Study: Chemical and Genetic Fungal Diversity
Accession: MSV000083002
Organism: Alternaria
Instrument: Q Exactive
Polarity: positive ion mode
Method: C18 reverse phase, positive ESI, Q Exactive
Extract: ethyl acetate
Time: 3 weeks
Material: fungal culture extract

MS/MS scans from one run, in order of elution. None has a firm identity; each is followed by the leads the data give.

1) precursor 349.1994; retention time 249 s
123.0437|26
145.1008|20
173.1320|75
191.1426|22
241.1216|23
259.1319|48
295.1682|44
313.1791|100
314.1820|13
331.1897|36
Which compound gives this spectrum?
The ion is C20H29O5+. A better scan would help confirm this.
Assigned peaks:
- 331.1897: C20H27O4+ (H2O lost)
- 313.1791: C20H25O3+ (2 H2O lost)
- 295.1682: C20H23O2+ (3 H2O lost)
- 259.1319: C16H19O3+ (C4H10O2 lost)
- 191.1426: C13H19O+ (C7H10O4 lost)
- 173.1320: C13H17+ (C7H12O5 lost)
- 145.1008: C11H13+
- 123.0437: C7H7O2+

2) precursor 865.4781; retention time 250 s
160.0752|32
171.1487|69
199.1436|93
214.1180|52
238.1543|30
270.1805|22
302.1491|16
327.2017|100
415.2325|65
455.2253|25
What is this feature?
Ion formula probably C44H65N8O10+.
Assigned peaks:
- 327.2017: C15H27N4O4+
- 302.1491: C16H20N3O3+
- 270.1805: C13H24N3O3+
- 238.1543: C12H20N3O2+
- 214.1180: C9H16N3O3+
- 199.1436: C10H19N2O2+
- 171.1487: C9H19N2O+
- 160.0752: C10H10NO+

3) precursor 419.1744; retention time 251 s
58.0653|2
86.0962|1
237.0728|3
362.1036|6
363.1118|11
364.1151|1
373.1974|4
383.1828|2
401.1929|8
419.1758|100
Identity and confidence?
Neutral losses: C4H8 to 363.1118. Fragments with one fitting formula: 86.0962 C5H12N+, 58.0653 C3H8N+.
